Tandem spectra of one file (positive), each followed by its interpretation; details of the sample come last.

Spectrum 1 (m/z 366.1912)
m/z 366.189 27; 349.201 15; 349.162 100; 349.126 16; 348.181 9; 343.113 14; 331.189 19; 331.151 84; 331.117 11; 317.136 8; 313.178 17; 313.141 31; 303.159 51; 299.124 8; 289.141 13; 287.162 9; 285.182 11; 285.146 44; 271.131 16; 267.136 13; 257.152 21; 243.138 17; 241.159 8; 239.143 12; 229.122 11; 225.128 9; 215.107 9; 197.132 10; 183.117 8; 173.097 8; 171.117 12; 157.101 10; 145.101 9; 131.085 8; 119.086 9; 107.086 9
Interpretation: Low-mass fragments fit 171.117 C13H15+, 157.101 C12H13+, 145.101 C11H13+, 131.085 C10H11+, 119.086 C9H11+, 107.086 C8H11+. Observed at 6.6 min.

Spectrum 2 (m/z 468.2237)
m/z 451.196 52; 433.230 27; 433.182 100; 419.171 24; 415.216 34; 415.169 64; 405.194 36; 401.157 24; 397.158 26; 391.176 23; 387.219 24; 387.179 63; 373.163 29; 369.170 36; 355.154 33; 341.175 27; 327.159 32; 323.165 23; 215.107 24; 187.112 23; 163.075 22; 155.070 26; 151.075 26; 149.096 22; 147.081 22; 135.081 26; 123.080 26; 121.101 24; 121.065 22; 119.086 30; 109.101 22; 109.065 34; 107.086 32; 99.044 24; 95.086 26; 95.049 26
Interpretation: The ion is C23H34NO9+. Estimated probability 1.00. Observed at 6.6 min.
Annotated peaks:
m/z 451.196 C23H31O9+ (NH3 lost)
m/z 419.171 C22H27O8+ (CH7NO lost)
m/z 391.176 C21H27O7+ (C2H7NO2 lost)
m/z 369.170 C22H25O5+ (CH9NO4 lost)
m/z 355.154 C21H23O5+
m/z 341.175 C21H25O4+
m/z 327.159 C20H23O4+
m/z 323.165 C21H23O3+
m/z 215.107 C14H15O2+
m/z 187.112 C13H15O+
m/z 163.075 C10H11O2+
m/z 155.070 C8H11O3+
m/z 151.075 C9H11O2+
m/z 149.096 C10H13O+
m/z 147.081 C10H11O+
m/z 135.081 C9H11O+
m/z 123.080 C8H11O+
m/z 121.065 C8H9O+
m/z 119.086 C9H11+
m/z 109.101 C8H13+
m/z 109.065 C7H9O+
m/z 107.086 C8H11+
m/z 99.044 C5H7O2+
m/z 95.086 C7H11+
m/z 95.049 C6H7O+

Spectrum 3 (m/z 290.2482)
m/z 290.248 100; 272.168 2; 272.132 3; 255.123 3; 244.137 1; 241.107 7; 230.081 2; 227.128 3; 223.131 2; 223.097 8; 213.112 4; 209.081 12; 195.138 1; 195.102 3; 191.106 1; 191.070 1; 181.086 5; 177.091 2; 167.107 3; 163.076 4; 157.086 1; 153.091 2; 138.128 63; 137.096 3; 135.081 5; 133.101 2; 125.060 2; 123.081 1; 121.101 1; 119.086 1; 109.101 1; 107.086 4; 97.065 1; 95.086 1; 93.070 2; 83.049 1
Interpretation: Best ion formula, uncertain: C19H32NO+. This ion alone may not settle the call. Estimated probability 0.65. Observed at 6.7 min.
Annotated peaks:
m/z 290.248 C19H32NO+ (precursor)
m/z 138.128 C9H16N+
m/z 137.096 C9H13O+
m/z 135.081 C9H11O+
m/z 107.086 C8H11+

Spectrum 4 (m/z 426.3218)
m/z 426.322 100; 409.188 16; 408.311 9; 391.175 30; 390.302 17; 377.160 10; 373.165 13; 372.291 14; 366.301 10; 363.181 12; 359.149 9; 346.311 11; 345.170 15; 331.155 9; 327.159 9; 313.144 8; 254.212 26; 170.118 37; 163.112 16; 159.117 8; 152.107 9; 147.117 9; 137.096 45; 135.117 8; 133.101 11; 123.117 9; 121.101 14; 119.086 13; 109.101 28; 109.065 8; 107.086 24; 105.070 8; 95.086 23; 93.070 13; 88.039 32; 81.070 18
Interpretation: The ion is C24H44NO5+. This scan alone may not settle the call. Estimated probability 0.97. Observed at 6.7 min.
Annotated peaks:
m/z 426.322 C24H44NO5+ (precursor)
m/z 408.311 C24H42NO4+ (H2O lost)
m/z 390.302 C24H40NO3+ (2 H2O lost)
m/z 372.291 C24H38NO2+ (3 H2O lost)
m/z 366.301 C22H40NO3+ (C2H4O2 lost)
m/z 346.311 C23H40NO+ (CH4O4 lost)
m/z 254.212 C15H28NO2+
m/z 170.118 C9H16NO2+
m/z 163.112 C11H15O+
m/z 159.117 C12H15+
m/z 152.107 C9H14NO+
m/z 147.117 C11H15+
m/z 137.096 C9H13O+
m/z 135.117 C10H15+
m/z 123.117 C9H15+
m/z 119.086 C9H11+
m/z 109.101 C8H13+
m/z 109.065 C7H9O+
m/z 107.086 C8H11+
m/z 105.070 C8H9+
m/z 95.086 C7H11+
m/z 93.070 C7H9+
m/z 88.039 C3H6NO2+
m/z 81.070 C6H9+

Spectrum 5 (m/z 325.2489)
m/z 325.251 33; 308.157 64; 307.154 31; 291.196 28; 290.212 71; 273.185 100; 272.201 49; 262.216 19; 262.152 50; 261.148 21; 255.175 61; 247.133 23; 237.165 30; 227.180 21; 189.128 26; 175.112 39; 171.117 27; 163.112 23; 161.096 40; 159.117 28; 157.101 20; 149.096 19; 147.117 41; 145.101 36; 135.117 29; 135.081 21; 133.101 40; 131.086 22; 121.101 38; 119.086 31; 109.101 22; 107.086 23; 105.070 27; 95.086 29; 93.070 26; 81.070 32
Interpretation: Best ion formula, uncertain: C18H33N2O3+. This spectrum alone may not be enough to confirm it. Estimated probability 0.64. Observed at 6.8 min.
Annotated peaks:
m/z 325.251 C18H33N2O3+ (precursor)
m/z 290.212 C18H28NO2+ (H2O + NH3 lost)
m/z 272.201 C18H26NO+ (2 H2O + NH3 lost)
m/z 262.216 C17H28NO+ (CH5NO2 lost)
m/z 227.180 C17H23+ (CH10N2O3 lost)
m/z 175.112 C12H15O+
m/z 171.117 C13H15+
m/z 163.112 C11H15O+
m/z 161.096 C11H13O+
m/z 159.117 C12H15+
m/z 157.101 C12H13+
m/z 149.096 C10H13O+
m/z 147.117 C11H15+
m/z 145.101 C11H13+
m/z 135.117 C10H15+
m/z 135.081 C9H11O+
m/z 131.086 C10H11+
m/z 119.086 C9H11+
m/z 109.101 C8H13+
m/z 107.086 C8H11+
m/z 105.070 C8H9+
m/z 95.086 C7H11+
m/z 93.070 C7H9+
m/z 81.070 C6H9+

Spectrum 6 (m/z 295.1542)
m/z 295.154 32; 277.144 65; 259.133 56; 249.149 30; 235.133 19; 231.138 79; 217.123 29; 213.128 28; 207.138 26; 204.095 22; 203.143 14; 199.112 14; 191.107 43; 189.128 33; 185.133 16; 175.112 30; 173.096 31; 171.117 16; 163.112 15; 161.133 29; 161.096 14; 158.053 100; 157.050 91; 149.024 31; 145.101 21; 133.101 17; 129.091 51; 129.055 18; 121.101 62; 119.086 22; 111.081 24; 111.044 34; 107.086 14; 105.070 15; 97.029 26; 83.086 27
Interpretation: Likely formula C16H22O5 ([M+H]+, ion C16H23O5+). Estimated probability 0.93. Observed at 6.8 min.
Annotated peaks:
m/z 295.154 C16H23O5+ (precursor)
m/z 277.144 C16H21O4+ (H2O lost)
m/z 259.133 C16H19O3+ (2 H2O lost)
m/z 249.149 C15H21O3+ (CH2O2 lost)
m/z 235.133 C14H19O3+ (C2H4O2 lost)
m/z 231.138 C15H19O2+ (CH2O2 + H2O lost)
m/z 217.123 C14H17O2+ (C2H6O3 lost)
m/z 213.128 C15H17O+ (CH6O4 lost)
m/z 207.138 C13H19O2+ (C3H4O3 lost)
m/z 203.143 C14H19O+ (C2H4O4 lost)
m/z 199.112 C14H15O+ (C2H8O4 lost)
m/z 191.107 C12H15O2+
m/z 189.128 C13H17O+
m/z 185.133 C14H17+
m/z 175.112 C12H15O+
m/z 173.096 C12H13O+
m/z 171.117 C13H15+
m/z 163.112 C11H15O+
m/z 161.133 C12H17+
m/z 161.096 C11H13O+
m/z 157.050 C7H9O4+
m/z 149.024 C8H5O3+
m/z 145.101 C11H13+
m/z 129.091 C7H13O2+
m/z 129.055 C6H9O3+
m/z 119.086 C9H11+
m/z 111.081 C7H11O+
m/z 111.044 C6H7O2+
m/z 107.086 C8H11+
m/z 105.070 C8H9+
m/z 97.029 C5H5O2+
m/z 83.086 C6H11+

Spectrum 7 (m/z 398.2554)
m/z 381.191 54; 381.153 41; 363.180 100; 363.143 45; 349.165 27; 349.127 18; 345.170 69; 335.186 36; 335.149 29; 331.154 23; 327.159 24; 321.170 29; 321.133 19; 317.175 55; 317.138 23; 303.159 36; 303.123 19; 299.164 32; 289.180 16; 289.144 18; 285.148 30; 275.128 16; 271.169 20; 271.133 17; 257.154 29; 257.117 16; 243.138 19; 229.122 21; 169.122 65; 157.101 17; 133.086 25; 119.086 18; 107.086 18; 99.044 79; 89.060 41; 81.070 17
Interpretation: Low-mass fragments fit 169.122 C10H17O2+, 157.101 C12H13+, 119.086 C9H11+, 107.086 C8H11+, 99.044 C5H7O2+, 89.060 C4H9O2+, 81.070 C6H9+. Possible markers: 89.060 (polyethylene glycol unit). Observed at 6.8 min.

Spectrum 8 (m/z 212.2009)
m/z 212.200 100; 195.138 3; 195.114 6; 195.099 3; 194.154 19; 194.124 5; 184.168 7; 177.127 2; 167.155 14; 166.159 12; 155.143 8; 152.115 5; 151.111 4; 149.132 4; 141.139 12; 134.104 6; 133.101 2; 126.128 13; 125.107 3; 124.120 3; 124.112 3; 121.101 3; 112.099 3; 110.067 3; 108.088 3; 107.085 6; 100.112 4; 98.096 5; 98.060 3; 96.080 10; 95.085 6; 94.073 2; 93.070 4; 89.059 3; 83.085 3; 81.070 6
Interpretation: Precursor loses C2H6O to 166.159. Low-mass fragments fit 167.155 C10H19N2+, 166.159 C11H20N+, 155.143 C10H19O+, 141.139 C8H17N2+, 126.128 C8H16N+, 100.112 C6H14N+, 98.096 C6H12N+, 98.060 C5H8NO+, 95.085 C7H11+, 83.085 C6H11+, 81.070 C6H9+. Observed at 6.9 min.

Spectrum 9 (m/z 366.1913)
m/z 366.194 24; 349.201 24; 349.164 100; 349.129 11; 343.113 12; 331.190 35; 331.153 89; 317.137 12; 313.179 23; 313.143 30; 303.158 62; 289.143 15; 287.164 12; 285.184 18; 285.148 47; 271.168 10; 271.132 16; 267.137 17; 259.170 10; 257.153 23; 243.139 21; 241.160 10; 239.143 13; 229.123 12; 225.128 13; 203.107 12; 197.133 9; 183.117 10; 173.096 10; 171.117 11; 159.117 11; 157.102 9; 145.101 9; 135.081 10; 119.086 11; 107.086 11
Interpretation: Likely formula C19H24O6 ([M+NH4]+, ion C19H28NO6+). Observed at 6.9 min.

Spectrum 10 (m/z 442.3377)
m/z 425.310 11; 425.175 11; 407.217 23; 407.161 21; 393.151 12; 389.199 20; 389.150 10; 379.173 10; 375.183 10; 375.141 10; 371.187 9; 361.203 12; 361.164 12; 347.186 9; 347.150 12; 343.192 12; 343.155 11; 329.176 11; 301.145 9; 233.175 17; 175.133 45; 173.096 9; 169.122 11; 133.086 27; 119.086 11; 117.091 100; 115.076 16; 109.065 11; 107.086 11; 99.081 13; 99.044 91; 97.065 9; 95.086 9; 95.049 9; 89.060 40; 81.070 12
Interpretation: [M+NH4]+ of C21H44O8; a weak lead is PPG (7), CC(O)COC(C)COC(C)COC(C)COC(C)COC(C)COC(C)CO or something close to it. Estimated probability 0.54. Observed at 7.0 min.
Chance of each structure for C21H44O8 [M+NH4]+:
8% PPG (7), CC(O)COC(C)COC(C)COC(C)COC(C)COC(C)COC(C)CO
3% OCCCOCCCOCCCOCCCOCCCOCCCOCCCO
89% none of these
Annotated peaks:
m/z 425.310 C21H45O8+ (NH3 lost)
m/z 233.175 C12H25O4+
m/z 175.133 C9H19O3+
m/z 173.096 C12H13O+
m/z 169.122 C10H17O2+
m/z 119.086 C9H11+
m/z 117.091 C6H13O2+
m/z 115.076 C6H11O2+
m/z 109.065 C7H9O+
m/z 107.086 C8H11+
m/z 99.081 C6H11O+
m/z 99.044 C5H7O2+
m/z 97.065 C6H9O+
m/z 95.086 C7H11+
m/z 95.049 C6H7O+
m/z 89.060 C4H9O2+
m/z 81.070 C6H9+

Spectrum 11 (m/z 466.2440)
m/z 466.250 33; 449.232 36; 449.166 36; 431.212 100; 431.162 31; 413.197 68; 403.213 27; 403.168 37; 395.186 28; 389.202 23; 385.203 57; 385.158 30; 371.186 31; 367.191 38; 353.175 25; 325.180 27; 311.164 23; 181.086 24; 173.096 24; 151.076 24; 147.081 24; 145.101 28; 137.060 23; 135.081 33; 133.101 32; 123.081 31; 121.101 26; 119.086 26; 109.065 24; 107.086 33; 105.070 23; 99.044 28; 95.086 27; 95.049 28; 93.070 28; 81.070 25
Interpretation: Likely formula C24H32O8 ([M+NH4]+, ion C24H36NO8+). Estimated probability 0.95. Observed at 7.0 min.
Annotated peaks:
m/z 413.197 C24H29O6+ (2 H2O + NH3 lost)
m/z 403.213 C23H31O6+ (CH5NO2 lost)
m/z 395.186 C24H27O5+ (H9NO3 lost)
m/z 371.186 C22H27O5+ (C2H9NO3 lost)
m/z 367.191 C23H27O4+ (CH9NO4 lost)
m/z 353.175 C22H25O4+
m/z 325.180 C21H25O3+
m/z 181.086 C10H13O3+
m/z 173.096 C12H13O+
m/z 151.076 C9H11O2+
m/z 147.081 C10H11O+
m/z 145.101 C11H13+
m/z 137.060 C8H9O2+
m/z 135.081 C9H11O+
m/z 123.081 C8H11O+
m/z 119.086 C9H11+
m/z 109.065 C7H9O+
m/z 107.086 C8H11+
m/z 105.070 C8H9+
m/z 99.044 C5H7O2+
m/z 95.086 C7H11+
m/z 95.049 C6H7O+
m/z 93.070 C7H9+
m/z 81.070 C6H9+

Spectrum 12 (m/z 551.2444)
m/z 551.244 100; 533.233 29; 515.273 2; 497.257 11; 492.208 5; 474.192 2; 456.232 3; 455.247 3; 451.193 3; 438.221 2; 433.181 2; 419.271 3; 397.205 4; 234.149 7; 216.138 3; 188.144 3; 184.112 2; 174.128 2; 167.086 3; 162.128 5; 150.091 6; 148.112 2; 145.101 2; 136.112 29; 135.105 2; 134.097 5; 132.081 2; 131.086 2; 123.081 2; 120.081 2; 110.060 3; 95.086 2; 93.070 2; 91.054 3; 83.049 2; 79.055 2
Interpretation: Precursor loses H2O to 533.233. Low-mass fragments fit 174.128 C12H16N+, 162.128 C11H16N+, 150.091 C9H12NO+, 148.112 C10H14N+, 145.101 C11H13+, 136.112 C9H14N+, 134.097 C9H12N+, 132.081 C9H10N+, 131.086 C10H11+, 123.081 C8H11O+, 120.081 C8H10N+, 110.060 C6H8NO+, 95.086 C7H11+, 93.070 C7H9+, 91.054 C7H7+, 83.049 C5H7O+, 79.055 C6H7+. Observed at 7.1 min.

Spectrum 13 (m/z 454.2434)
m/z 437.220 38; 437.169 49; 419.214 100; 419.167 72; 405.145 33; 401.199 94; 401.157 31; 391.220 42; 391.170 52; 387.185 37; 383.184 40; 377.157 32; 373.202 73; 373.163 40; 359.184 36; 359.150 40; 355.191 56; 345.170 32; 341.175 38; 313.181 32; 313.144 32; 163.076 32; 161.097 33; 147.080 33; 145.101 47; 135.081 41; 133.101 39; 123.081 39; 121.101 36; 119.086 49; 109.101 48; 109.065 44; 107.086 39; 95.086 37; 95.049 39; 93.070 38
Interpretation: The ion is C23H36NO8+. Estimated probability 1.00. Observed at 7.2 min.
Annotated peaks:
m/z 373.202 C22H29O5+ (CH7NO3 lost)
m/z 359.150 C20H23O6+ (C3H13NO2 lost)
m/z 355.191 C22H27O4+ (CH9NO4 lost)
m/z 345.170 C20H25O5+
m/z 341.175 C21H25O4+
m/z 313.181 C20H25O3+
m/z 163.076 C10H11O2+
m/z 161.097 C11H13O+
m/z 147.080 C10H11O+
m/z 145.101 C11H13+
m/z 135.081 C9H11O+
m/z 123.081 C8H11O+
m/z 119.086 C9H11+
m/z 109.101 C8H13+
m/z 109.065 C7H9O+
m/z 107.086 C8H11+
m/z 95.086 C7H11+
m/z 95.049 C6H7O+
m/z 93.070 C7H9+

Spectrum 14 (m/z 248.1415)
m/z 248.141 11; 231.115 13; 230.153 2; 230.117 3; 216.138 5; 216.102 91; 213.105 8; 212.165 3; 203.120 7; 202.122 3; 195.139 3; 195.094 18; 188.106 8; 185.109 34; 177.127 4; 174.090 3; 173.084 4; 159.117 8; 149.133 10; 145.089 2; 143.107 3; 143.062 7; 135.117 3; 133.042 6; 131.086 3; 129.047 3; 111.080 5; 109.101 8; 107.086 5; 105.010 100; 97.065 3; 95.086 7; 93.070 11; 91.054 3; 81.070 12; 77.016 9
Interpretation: Best ion formula, uncertain: C12H23ClNO2+. Estimated probability 0.75. Observed at 7.2 min.
Annotated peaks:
m/z 248.141 C12H23ClNO2+ (precursor)
m/z 231.115 C12H20ClO2+ (NH3 lost)
m/z 213.105 C12H18ClO+ (H2O + NH3 lost)
m/z 203.120 C11H20ClO+ (CH3NO lost)
m/z 195.094 C12H16Cl+ (2 H2O + NH3 lost)
m/z 185.109 C11H18Cl+ (CH5NO2 lost)
m/z 149.133 C11H17+ (CH6ClNO2 lost)
m/z 143.062 C8H12Cl+
m/z 133.042 C6H10ClO+
m/z 111.080 C7H11O+
m/z 109.101 C8H13+
m/z 107.086 C8H11+
m/z 105.010 C4H6ClO+
m/z 95.086 C7H11+
m/z 93.070 C7H9+
m/z 81.070 C6H9+
m/z 77.016 C3H6Cl+

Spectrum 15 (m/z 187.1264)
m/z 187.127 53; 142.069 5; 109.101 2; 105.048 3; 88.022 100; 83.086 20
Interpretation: Likely 3-cyclohexyl-1,1-dimethylthiourea, CN(C)C(=S)NC1CCCCC1 (C9H18N2S, [M+H]+). Estimated probability 0.76. Observed at 7.2 min.
Chance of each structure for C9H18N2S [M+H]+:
76% 3-cyclohexyl-1,1-dimethylthiourea, CN(C)C(=S)NC1CCCCC1
24% none of these
Annotated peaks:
m/z 187.127 C9H19N2S+ (precursor)
m/z 142.069 C7H12NS+ (C2H7N lost)
m/z 88.022 C3H6NS+ (C6H13N lost)
m/z 83.086 C6H11+

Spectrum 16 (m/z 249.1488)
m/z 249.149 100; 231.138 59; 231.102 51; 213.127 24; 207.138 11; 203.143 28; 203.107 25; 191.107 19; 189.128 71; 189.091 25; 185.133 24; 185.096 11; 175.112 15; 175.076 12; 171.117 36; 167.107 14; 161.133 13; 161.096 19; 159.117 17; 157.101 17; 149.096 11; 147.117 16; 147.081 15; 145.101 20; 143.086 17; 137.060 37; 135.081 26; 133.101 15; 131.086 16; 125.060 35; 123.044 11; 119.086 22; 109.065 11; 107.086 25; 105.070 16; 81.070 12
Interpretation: Likely formula C15H20O3 ([M+H]+, ion C15H21O3+). Estimated probability 0.79. Observed at 7.3 min.
Annotated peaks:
m/z 249.149 C15H21O3+ (precursor)
m/z 231.138 C15H19O2+ (H2O lost)
m/z 213.127 C15H17O+ (2 H2O lost)
m/z 207.138 C13H19O2+ (C2H2O lost)
m/z 203.143 C14H19O+ (CH2O2 lost)
m/z 203.107 C13H15O2+ (C2H6O lost)
m/z 191.107 C12H15O2+ (C3H6O lost)
m/z 189.128 C13H17O+ (C2H4O2 lost)
m/z 189.091 C12H13O2+ (C3H8O lost)
m/z 185.133 C14H17+ (CH2O2 + H2O lost)
m/z 185.096 C13H13O+ (C2H8O2 lost)
m/z 175.112 C12H15O+ (C3H6O2 lost)
m/z 175.076 C11H11O2+ (C4H10O lost)
m/z 171.117 C13H15+ (C2H6O3 lost)
m/z 167.107 C10H15O2+ (C5H6O lost)
m/z 161.133 C12H17+ (C3H4O3 lost)
m/z 161.096 C11H13O+ (C4H8O2 lost)
m/z 159.117 C12H15+ (C3H6O3 lost)
m/z 157.101 C12H13+ (C3H8O3 lost)
m/z 149.096 C10H13O+
m/z 147.117 C11H15+
m/z 147.081 C10H11O+
m/z 145.101 C11H13+
m/z 143.086 C11H11+
m/z 137.060 C8H9O2+
m/z 135.081 C9H11O+
m/z 131.086 C10H11+
m/z 125.060 C7H9O2+
m/z 123.044 C7H7O2+
m/z 119.086 C9H11+
m/z 109.065 C7H9O+
m/z 107.086 C8H11+
m/z 105.070 C8H9+
m/z 81.070 C6H9+

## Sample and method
Source given for the study: Ocean Environmental Samples
Instrument: Q Exactive
Run details: method: Q Exactive
Dataset: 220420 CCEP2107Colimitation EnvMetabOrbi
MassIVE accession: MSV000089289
